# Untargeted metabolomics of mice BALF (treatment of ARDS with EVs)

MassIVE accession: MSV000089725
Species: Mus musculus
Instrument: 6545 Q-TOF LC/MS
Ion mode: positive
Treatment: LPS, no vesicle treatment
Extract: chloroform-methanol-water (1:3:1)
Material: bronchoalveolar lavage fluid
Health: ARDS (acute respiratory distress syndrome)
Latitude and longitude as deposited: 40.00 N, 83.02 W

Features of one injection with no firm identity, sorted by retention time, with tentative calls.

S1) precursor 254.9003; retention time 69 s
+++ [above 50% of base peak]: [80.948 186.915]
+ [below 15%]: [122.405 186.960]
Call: Likely inorganic or metal-containing ion. This scan alone may not settle the call. (p = 0.74)

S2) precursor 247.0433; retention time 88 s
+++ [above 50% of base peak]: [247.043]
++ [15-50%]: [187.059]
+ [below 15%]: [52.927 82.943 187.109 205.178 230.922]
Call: Formula candidates: C13H11O3S+ (44% of fragment height).

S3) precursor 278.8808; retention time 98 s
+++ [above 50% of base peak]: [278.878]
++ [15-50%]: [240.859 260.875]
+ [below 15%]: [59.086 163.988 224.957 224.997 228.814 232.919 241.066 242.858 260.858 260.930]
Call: Mass differences fit 2 H2O to 242.858.

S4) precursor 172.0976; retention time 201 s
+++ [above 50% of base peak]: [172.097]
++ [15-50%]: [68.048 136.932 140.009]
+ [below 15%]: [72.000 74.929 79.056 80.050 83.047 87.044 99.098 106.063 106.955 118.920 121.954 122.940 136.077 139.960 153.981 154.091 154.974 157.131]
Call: Likely formula C8H13NO3 ([M+H]+, ion C8H14NO3+).

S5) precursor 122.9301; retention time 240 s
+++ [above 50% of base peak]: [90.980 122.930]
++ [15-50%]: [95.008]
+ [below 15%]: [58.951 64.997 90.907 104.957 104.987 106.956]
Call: Likely inorganic or metal-containing ion. (p = 0.80)

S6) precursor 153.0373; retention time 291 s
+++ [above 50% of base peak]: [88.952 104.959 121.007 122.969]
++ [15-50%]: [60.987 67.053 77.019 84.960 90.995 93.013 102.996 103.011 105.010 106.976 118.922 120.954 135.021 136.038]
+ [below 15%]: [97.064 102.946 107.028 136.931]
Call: No confident match or formula.

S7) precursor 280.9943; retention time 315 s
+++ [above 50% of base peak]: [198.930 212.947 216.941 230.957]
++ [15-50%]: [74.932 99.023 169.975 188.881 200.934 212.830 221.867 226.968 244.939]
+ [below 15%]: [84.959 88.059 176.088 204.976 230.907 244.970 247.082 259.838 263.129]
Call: Likely inorganic or metal-containing ion. This scan alone may not settle the call. (p = 0.62)

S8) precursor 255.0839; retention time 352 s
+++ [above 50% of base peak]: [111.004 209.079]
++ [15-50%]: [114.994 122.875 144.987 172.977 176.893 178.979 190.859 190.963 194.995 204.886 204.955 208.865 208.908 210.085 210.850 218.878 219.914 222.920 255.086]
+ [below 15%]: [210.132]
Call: Unassigned.

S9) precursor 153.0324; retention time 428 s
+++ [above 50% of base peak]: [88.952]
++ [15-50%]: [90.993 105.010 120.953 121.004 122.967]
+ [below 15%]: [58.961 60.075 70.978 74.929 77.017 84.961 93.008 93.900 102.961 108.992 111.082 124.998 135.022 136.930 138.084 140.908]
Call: Best ion formula, uncertain: C4H10O4P+. Some main peaks are unassigned, so the spectrum may be mixed.

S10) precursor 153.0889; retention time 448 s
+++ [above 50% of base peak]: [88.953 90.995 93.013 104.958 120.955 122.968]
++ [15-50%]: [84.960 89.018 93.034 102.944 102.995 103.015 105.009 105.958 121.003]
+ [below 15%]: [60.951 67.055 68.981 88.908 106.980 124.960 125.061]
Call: No annotation.

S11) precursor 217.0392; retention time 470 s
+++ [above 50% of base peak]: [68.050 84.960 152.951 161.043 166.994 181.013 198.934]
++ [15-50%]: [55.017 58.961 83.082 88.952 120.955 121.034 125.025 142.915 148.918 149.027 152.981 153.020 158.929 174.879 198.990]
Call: Unknown.

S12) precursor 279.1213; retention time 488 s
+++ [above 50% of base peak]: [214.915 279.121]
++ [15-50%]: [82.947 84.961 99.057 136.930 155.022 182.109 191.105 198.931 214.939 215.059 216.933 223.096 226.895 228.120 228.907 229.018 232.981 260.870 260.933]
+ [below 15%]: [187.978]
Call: Mass differences fit C6H12O6 to 99.057.

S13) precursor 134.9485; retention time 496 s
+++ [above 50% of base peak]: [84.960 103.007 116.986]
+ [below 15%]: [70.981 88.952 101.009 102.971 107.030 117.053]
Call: Likely inorganic or metal-containing ion. (p = 0.80)

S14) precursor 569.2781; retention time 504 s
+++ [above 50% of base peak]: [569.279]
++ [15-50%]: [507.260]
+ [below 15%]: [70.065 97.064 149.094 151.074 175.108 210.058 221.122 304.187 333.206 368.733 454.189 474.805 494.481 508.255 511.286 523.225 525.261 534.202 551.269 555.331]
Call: Mass differences fit H2O to 551.269.

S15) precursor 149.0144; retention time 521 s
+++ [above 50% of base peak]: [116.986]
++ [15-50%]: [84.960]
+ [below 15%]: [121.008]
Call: Likely inorganic or metal-containing ion. (p = 0.80)
